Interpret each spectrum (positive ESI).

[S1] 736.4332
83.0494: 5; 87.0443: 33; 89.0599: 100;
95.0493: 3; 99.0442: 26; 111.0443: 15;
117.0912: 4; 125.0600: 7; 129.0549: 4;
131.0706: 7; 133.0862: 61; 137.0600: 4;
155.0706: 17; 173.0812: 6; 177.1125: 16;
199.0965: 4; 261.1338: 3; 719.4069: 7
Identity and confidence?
C32H66NO17+; most likely C32H62O17 as [M+NH4]+. No structure assigned. Retention time: 290 s.
Assigned peaks: 719.4069 = C32H63O17+ (NH3 lost); 199.0965 = C10H15O4+; 177.1125 = C8H17O4+; 173.0812 = C8H13O4+; 155.0706 = C8H11O3+; 131.0706 = C6H11O3+; 129.0549 = C6H9O3+; 125.0600 = C7H9O2+; 111.0443 = C6H7O2+; 99.0442 = C5H7O2+; 89.0599 = C4H9O2+; 87.0443 = C4H7O2+; 83.0494 = C5H7O+
Structure candidates for C32H62O17 [M+NH4]+, most likely first: OCCOCCOCCOCCOCCOCCOCCOC1COC2C(OCCOCCOCCOCCOCCOCCO)COC12 (in silico) (12%); none of these (88%)

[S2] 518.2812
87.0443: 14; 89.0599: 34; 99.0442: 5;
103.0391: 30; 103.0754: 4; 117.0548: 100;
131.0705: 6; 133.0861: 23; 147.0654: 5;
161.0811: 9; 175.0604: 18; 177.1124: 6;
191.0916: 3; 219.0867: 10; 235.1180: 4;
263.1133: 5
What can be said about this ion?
Tentatively COC(=O)COCCOCCOCCOCCOCCOCCOCCOCCOCC(=O)O (C21H40O13, [M+NH4]+). Likely class: Carboxylic acids and derivatives. Retention time: 291 s.
Assigned peaks: 263.1133 = C11H19O7+; 219.0867 = C9H15O6+; 177.1124 = C8H17O4+; 175.0604 = C7H11O5+; 161.0811 = C7H13O4+; 147.0654 = C6H11O4+; 131.0705 = C6H11O3+; 117.0548 = C5H9O3+; 103.0754 = C5H11O2+; 103.0391 = C4H7O3+; 99.0442 = C5H7O2+; 89.0599 = C4H9O2+; 87.0443 = C4H7O2+
Structure candidates for C21H40O13 [M+NH4]+, most likely first: COC(=O)COCCOCCOCCOCCOCCOCCOCCOCCOCC(=O)O (65%); none of these (35%)

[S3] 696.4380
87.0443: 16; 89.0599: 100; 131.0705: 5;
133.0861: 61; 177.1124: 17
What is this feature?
Likely HO-PEG15-OH, OCCOCCOCCOCCOCCOCCOCCOCCOCCOCCOCCOCCOCCOCCOCCO (C30H62O16, [M+NH4]+). Likely class: Organooxygen compounds. Retention time: 291 s.
Assigned peaks: 177.1124 = C8H17O4+ from *CCOCCOCCOCCO; 131.0705 = C6H11O3+; 89.0599 = C4H9O2+ from *CCOCCO; 87.0443 = C4H7O2+
Structure candidates for C30H62O16 [M+NH4]+, most likely first: HO-PEG15-OH, OCCOCCOCCOCCOCCOCCOCCOCCOCCOCCOCCOCCOCCOCCOCCO (89%); none of these (11%)

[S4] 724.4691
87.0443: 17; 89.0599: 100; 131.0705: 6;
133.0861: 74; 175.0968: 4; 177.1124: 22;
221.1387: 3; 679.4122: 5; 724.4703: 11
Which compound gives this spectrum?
Tentative composition C32H70NO16+. Retention time: 292 s.
Assigned peaks: 724.4703 = C32H70NO16+ precursor; 679.4122 = C30H63O16+ (C2H7N lost); 177.1124 = C8H17O4+; 131.0705 = C6H11O3+; 89.0599 = C4H9O2+; 87.0443 = C4H7O2+
Structure candidates for C32H66O16 [M+NH4]+, most likely first: OCCOCCOCCOCCOCCOCCOCCOCCCCOCCOCCOCCOCCOCCOCCOCCO (in silico) (11%); CCOCCOCCOCCOCCOCCOCCOCCOCCOCCOCCOCCOCCOCCOCCOCCO (4%); none of these (85%)

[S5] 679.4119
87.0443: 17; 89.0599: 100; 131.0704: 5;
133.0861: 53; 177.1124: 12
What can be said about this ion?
Likely HO-PEG15-OH, OCCOCCOCCOCCOCCOCCOCCOCCOCCOCCOCCOCCOCCOCCOCCO (C30H62O16, [M+H]+). Likely class: Organooxygen compounds. Retention time: 292 s.
Assigned peaks: 177.1124 = C8H17O4+ from *CCOCCOCCOCCO; 131.0704 = C6H11O3+; 89.0599 = C4H9O2+ from *CCOCCO; 87.0443 = C4H7O2+
Structure candidates for C30H62O16 [M+H]+, most likely first: HO-PEG15-OH, OCCOCCOCCOCCOCCOCCOCCOCCOCCOCCOCCOCCOCCOCCOCCO (86%); none of these (14%)

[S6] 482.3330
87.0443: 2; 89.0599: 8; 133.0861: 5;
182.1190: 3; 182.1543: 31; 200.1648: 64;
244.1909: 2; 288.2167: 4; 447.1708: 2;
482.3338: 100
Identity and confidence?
C23H48NO9+; most likely C23H47NO9 as [M+H]+. No structure assigned. Retention time: 294 s.
Assigned peaks: 482.3338 = C23H48NO9+ precursor; 288.2167 = C15H30NO4+; 200.1648 = C11H22NO2+; 182.1543 = C11H20NO+; 89.0599 = C4H9O2+
Structure candidates for C23H47NO9 [M+H]+, most likely first: O=C(CCCCCCCCO)NCCOCCOCCOCCOCCOCCOCCO (in silico) (14%); O=C(O)CCCCCCCCNCCOCCOCCOCCOCCOCCOCCO (in silico) (3%); none of these (83%)

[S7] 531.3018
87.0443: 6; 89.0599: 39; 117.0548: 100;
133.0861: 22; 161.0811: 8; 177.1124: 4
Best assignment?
Tentatively COC(=O)COCCOCCOCCOCCOCCOCCOCCOCCOCCOCCO (C23H46O13, [M+H]+). Likely class: Carboxylic acids and derivatives. Retention time: 297 s.
Assigned peaks: 177.1124 = C8H17O4+; 161.0811 = C7H13O4+; 117.0548 = C5H9O3+; 89.0599 = C4H9O2+; 87.0443 = C4H7O2+
Structure candidates for C23H46O13 [M+H]+, most likely first: COC(=O)COCCOCCOCCOCCOCCOCCOCCOCCOCCOCCO (68%); O=C(O)CCOCCOCCOCCOCCOCCOCCOCCOCCOCCOCCO (3%); none of these (29%)

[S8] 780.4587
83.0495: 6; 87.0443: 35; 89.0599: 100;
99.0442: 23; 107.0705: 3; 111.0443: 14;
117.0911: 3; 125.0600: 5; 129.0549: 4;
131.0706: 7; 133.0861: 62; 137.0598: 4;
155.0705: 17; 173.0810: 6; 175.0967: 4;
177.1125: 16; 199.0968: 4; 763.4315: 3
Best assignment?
Low-mass fragments fit 173.0810 C8H13O4+, 155.0705 C8H11O3+, 131.0706 C6H11O3+, 111.0443 C6H7O2+, 99.0442 C5H7O2+, 89.0599 C4H9O2+, 87.0443 C4H7O2+, 83.0495 C5H7O+. Possible markers: 89.0599 (polyethylene glycol unit). Formula: undetermined. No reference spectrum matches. Retention time: 298 s.

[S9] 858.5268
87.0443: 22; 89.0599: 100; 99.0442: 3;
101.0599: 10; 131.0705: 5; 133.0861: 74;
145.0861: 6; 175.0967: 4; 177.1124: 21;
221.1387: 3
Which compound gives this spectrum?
Tentative composition C37H80NO20+. Retention time: 298 s.
Assigned peaks: 177.1124 = C8H17O4+; 145.0861 = C7H13O3+; 131.0705 = C6H11O3+; 101.0599 = C5H9O2+; 89.0599 = C4H9O2+; 87.0443 = C4H7O2+

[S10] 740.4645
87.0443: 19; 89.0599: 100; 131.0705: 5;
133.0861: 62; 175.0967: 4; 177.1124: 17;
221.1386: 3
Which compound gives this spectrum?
Likely HO-PEG16-OH, OCCOCCOCCOCCOCCOCCOCCOCCOCCOCCOCCOCCOCCOCCOCCOCCO (C32H66O17, [M+NH4]+). Likely class: Organooxygen compounds. Retention time: 298 s.
Assigned peaks: 177.1124 = C8H17O4+ from *CCOCCOCCOCCO; 131.0705 = C6H11O3+; 89.0599 = C4H9O2+ from *CCOCCO; 87.0443 = C4H7O2+
Structure candidates for C32H66O17 [M+NH4]+, most likely first: HO-PEG16-OH, OCCOCCOCCOCCOCCOCCOCCOCCOCCOCCOCCOCCOCCOCCOCCOCCO (84%); none of these (16%)

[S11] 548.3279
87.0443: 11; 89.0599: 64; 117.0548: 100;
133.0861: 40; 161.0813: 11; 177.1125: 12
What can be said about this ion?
Likely COC(=O)COCCOCCOCCOCCOCCOCCOCCOCCOCCOCCO (C23H46O13, [M+NH4]+). Likely class: Carboxylic acids and derivatives. Retention time: 300 s.
Assigned peaks: 177.1125 = C8H17O4+ from *CCOCCOCCOCCO; 161.0813 = C7H13O4+; 117.0548 = C5H9O3+; 89.0599 = C4H9O2+ from *CCOCCO; 87.0443 = C4H7O2+
Structure candidates for C23H46O13 [M+NH4]+, most likely first: COC(=O)COCCOCCOCCOCCOCCOCCOCCOCCOCCOCCO (73%); O=C(O)CCOCCOCCOCCOCCOCCOCCOCCOCCOCCOCCO (4%); none of these (23%)

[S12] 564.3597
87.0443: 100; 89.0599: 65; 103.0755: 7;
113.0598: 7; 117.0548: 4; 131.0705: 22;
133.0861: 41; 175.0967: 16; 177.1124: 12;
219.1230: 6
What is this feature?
Likely dodecaethylene glycol, OCCOCCOCCOCCOCCOCCOCCOCCOCCOCCOCCOCCO (C24H50O13, [M+NH4]+). Likely class: Organooxygen compounds. Retention time: 301 s.
Assigned peaks: 219.1230 = C10H19O5+; 177.1124 = C8H17O4+ from *CCOCCOCCOCCO; 175.0967 = C8H15O4+; 131.0705 = C6H11O3+; 117.0548 = C5H9O3+; 113.0598 = C6H9O2+; 103.0755 = C5H11O2+; 89.0599 = C4H9O2+ from *CCOCCO; 87.0443 = C4H7O2+
Structure candidates for C24H50O13 [M+NH4]+, most likely first: dodecaethylene glycol, OCCOCCOCCOCCOCCOCCOCCOCCOCCOCCOCCOCCO (86%); none of these (14%)

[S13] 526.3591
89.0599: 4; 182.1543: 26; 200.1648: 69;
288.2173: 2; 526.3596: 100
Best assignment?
C25H52NO10+; most likely C25H51NO10 as [M+H]+. No structure assigned. Retention time: 301 s.
Assigned peaks: 526.3596 = C25H52NO10+ precursor; 200.1648 = C11H22NO2+; 182.1543 = C11H20NO+; 89.0599 = C4H9O2+
Structure candidates for C25H51NO10 [M+H]+, most likely first: O=C(CCCCCCCCO)NCCOCCOCCOCCOCCOCCOCCOCCO (in silico) (16%); none of these (84%)

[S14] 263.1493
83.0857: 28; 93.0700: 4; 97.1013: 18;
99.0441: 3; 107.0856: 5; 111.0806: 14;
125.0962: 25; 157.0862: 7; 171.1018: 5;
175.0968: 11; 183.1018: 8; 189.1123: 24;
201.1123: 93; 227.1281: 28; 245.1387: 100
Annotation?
[M+H]+ of C12H22O6; a weak lead is bis(2-hydroxyethyl) octanedioate, O=C(CCCCCCC(=O)OCCO)OCCO or something close to it. Retention time: 302 s.
Assigned peaks: 245.1387 = C12H21O5+ (H2O lost); 227.1281 = C12H19O4+ (2 H2O lost); 201.1123 = C10H17O4+ (C2H6O2 lost); 189.1123 = C9H17O4+ (C3H6O2 lost); 183.1018 = C10H15O3+ (C2H8O3 lost); 175.0968 = C8H15O4+ (C4H8O2 lost); 171.1018 = C9H15O3+ (C3H8O3 lost); 157.0862 = C8H13O3+; 125.0962 = C8H13O+; 111.0806 = C7H11O+; 107.0856 = C8H11+; 97.1013 = C7H13+; 93.0700 = C7H9+; 83.0857 = C6H11+
Structure candidates for C12H22O6 [M+H]+, most likely first: bis(2-hydroxyethyl) octanedioate, O=C(CCCCCCC(=O)OCCO)OCCO (27%); none of these (73%)

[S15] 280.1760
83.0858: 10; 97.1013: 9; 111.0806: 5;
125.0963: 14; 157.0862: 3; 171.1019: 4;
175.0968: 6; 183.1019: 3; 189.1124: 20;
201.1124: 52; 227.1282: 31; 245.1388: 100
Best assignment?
Tentatively the lipid MG 9:1;O2 (C12H22O6, [M+NH4]+). Retention time: 302 s.
Assigned peaks: 245.1388 = C12H21O5+ (H2O + NH3 lost); 227.1282 = C12H19O4+ (2 H2O + NH3 lost); 201.1124 = C10H17O4+ (C2H9NO2 lost); 189.1124 = C9H17O4+ (C3H9NO2 lost); 175.0968 = C8H15O4+; 171.1019 = C9H15O3+; 125.0963 = C8H13O+; 111.0806 = C7H11O+; 97.1013 = C7H13+; 83.0858 = C6H11+

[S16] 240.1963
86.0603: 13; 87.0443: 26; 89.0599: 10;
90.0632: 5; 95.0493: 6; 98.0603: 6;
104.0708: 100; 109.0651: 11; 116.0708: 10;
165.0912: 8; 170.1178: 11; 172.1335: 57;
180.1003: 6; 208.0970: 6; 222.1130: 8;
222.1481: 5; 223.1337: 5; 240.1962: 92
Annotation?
C14H26NO2+; most likely C14H25NO2 as [M+H]+. No structure assigned. Retention time: 303 s.
Assigned peaks: 240.1962 = C14H26NO2+ precursor; 172.1335 = C9H18NO2+ (C5H8 lost); 170.1178 = C9H16NO2+ (C5H10 lost); 116.0708 = C5H10NO2+; 109.0651 = C7H9O+; 104.0708 = C4H10NO2+; 98.0603 = C5H8NO+; 95.0493 = C6H7O+; 87.0443 = C4H7O2+; 86.0603 = C4H8NO+
Structure candidates for C14H25NO2 [M+H]+, most likely first: CC(C)=CCN(CC=C(C)C)CCCC(=O)O (in silico) (11%); none of these (89%)

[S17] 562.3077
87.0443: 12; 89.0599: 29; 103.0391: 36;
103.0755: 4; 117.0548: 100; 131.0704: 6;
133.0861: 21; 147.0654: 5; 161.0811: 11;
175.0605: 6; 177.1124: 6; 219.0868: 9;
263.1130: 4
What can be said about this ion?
Tentatively COC(=O)COCCOCCOCCOCCOCCOCCOCCOCCOCCOCC(=O)O (C23H44O14, [M+NH4]+). Likely class: Carboxylic acids and derivatives. Retention time: 303 s.
Assigned peaks: 219.0868 = C9H15O6+; 177.1124 = C8H17O4+; 175.0605 = C7H11O5+; 161.0811 = C7H13O4+; 147.0654 = C6H11O4+; 131.0704 = C6H11O3+; 117.0548 = C5H9O3+; 103.0755 = C5H11O2+; 103.0391 = C4H7O3+; 89.0599 = C4H9O2+; 87.0443 = C4H7O2+
Structure candidates for C23H44O14 [M+NH4]+, most likely first: COC(=O)COCCOCCOCCOCCOCCOCCOCCOCCOCCOCC(=O)O (61%); none of these (39%)

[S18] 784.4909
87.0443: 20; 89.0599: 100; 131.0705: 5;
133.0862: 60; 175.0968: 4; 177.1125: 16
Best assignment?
Likely HO-PEG17-OH, OCCOCCOCCOCCOCCOCCOCCOCCOCCOCCOCCOCCOCCOCCOCCOCCOCCO (C34H70O18, [M+NH4]+). Likely class: Organooxygen compounds. Retention time: 305 s.
Assigned peaks: 177.1125 = C8H17O4+ from *CCOCCOCCOCCO; 131.0705 = C6H11O3+; 89.0599 = C4H9O2+ from *CCOCCO; 87.0443 = C4H7O2+
Structure candidates for C34H70O18 [M+NH4]+, most likely first: HO-PEG17-OH, OCCOCCOCCOCCOCCOCCOCCOCCOCCOCCOCCOCCOCCOCCOCCOCCOCCO (87%); none of these (13%)

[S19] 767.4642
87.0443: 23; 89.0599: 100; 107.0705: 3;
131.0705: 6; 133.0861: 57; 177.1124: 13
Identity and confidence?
Likely HO-PEG17-OH, OCCOCCOCCOCCOCCOCCOCCOCCOCCOCCOCCOCCOCCOCCOCCOCCOCCO (C34H70O18, [M+H]+). Likely class: Organooxygen compounds. Retention time: 307 s.
Assigned peaks: 177.1124 = C8H17O4+ from *CCOCCOCCOCCO; 131.0705 = C6H11O3+; 89.0599 = C4H9O2+ from *CCOCCO; 87.0443 = C4H7O2+
Structure candidates for C34H70O18 [M+H]+, most likely first: HO-PEG17-OH, OCCOCCOCCOCCOCCOCCOCCOCCOCCOCCOCCOCCOCCOCCOCCOCCOCCO (80%); none of these (20%)

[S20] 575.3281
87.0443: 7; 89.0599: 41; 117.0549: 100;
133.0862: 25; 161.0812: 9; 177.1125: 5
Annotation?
Tentatively COC(=O)COCCOCCOCCOCCOCCOCCOCCOCCOCCOCCOCCO (C25H50O14, [M+H]+). Likely class: Carboxylic acids and derivatives. Retention time: 307 s.
Assigned peaks: 177.1125 = C8H17O4+; 161.0812 = C7H13O4+; 117.0549 = C5H9O3+; 89.0599 = C4H9O2+; 87.0443 = C4H7O2+
Structure candidates for C25H50O14 [M+H]+, most likely first: COC(=O)COCCOCCOCCOCCOCCOCCOCCOCCOCCOCCOCCO (68%); none of these (32%)

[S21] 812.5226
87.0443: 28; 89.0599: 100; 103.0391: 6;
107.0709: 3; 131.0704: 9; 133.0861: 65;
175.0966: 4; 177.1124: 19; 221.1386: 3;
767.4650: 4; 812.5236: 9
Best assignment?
C36H78NO18+; most likely C36H74O18 as [M+NH4]+. No structure assigned. Likely class: Organooxygen compounds. Retention time: 308 s.
Assigned peaks: 812.5236 = C36H78NO18+ precursor; 177.1124 = C8H17O4+; 175.0966 = C8H15O4+; 131.0704 = C6H11O3+; 103.0391 = C4H7O3+; 89.0599 = C4H9O2+; 87.0443 = C4H7O2+
Structure candidates for C36H74O18 [M+NH4]+, most likely first: CCC(COCCOCCOCCOCCOCCO)(COCCOCCOCCOCCOCCO)COCCOCCOCCOCCOCCO (30%); CCC(COCCOCCOCCOCCO)(COCCOCCOCCOCCO)COCCOCCOCCOCCOCCOCCOCCO (in silico) (5%); CCC(CO)(COCCOCCOCCOCCOCCOCCOCCO)COCCOCCOCCOCCOCCOCCOCCOCCO (in silico) (4%); none of these (61%)

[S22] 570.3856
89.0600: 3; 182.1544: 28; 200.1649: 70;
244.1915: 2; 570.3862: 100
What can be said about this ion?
Tentative composition C27H56NO11+. Retention time: 308 s.
Assigned peaks: 570.3862 = C27H56NO11+ precursor; 200.1649 = C11H22NO2+; 182.1544 = C11H20NO+; 89.0600 = C4H9O2+

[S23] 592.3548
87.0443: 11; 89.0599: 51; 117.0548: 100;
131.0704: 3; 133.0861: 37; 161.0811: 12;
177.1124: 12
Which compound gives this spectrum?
Likely COC(=O)COCCOCCOCCOCCOCCOCCOCCOCCOCCOCCOCCO (C25H50O14, [M+NH4]+). Likely class: Carboxylic acids and derivatives. Retention time: 309 s.
Assigned peaks: 177.1124 = C8H17O4+ from *CCOCCOCCOCCO; 161.0811 = C7H13O4+; 117.0548 = C5H9O3+; 89.0599 = C4H9O2+ from *CCOCCO; 87.0443 = C4H7O2+
Structure candidates for C25H50O14 [M+NH4]+, most likely first: COC(=O)COCCOCCOCCOCCOCCOCCOCCOCCOCCOCCOCCO (74%); none of these (26%)

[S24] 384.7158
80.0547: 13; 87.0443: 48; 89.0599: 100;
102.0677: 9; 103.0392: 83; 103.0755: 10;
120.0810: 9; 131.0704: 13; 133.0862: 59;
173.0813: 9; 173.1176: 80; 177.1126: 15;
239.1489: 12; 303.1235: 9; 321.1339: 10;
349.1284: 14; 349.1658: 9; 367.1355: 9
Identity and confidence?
Low-mass fragments fit 173.1176 C9H17O3+, 173.0813 C8H13O4+, 131.0704 C6H11O3+, 120.0810 C8H10N+, 103.0755 C5H11O2+, 103.0392 C4H7O3+, 89.0599 C4H9O2+, 87.0443 C4H7O2+. Possible markers: 89.0599 (polyethylene glycol unit). Formula: undetermined. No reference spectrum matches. Retention time: 309 s.

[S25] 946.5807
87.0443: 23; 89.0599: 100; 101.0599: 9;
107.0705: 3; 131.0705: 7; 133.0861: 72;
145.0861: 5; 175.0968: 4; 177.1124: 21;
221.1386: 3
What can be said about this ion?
C41H88NO22+; most likely C41H84O22 as [M+NH4]+. No structure assigned. Retention time: 310 s.
Assigned peaks: 177.1124 = C8H17O4+; 145.0861 = C7H13O3+; 131.0705 = C6H11O3+; 101.0599 = C5H9O2+; 89.0599 = C4H9O2+; 87.0443 = C4H7O2+

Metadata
Source given for the study: environmental samples
Acquired on: Q Exactive
Study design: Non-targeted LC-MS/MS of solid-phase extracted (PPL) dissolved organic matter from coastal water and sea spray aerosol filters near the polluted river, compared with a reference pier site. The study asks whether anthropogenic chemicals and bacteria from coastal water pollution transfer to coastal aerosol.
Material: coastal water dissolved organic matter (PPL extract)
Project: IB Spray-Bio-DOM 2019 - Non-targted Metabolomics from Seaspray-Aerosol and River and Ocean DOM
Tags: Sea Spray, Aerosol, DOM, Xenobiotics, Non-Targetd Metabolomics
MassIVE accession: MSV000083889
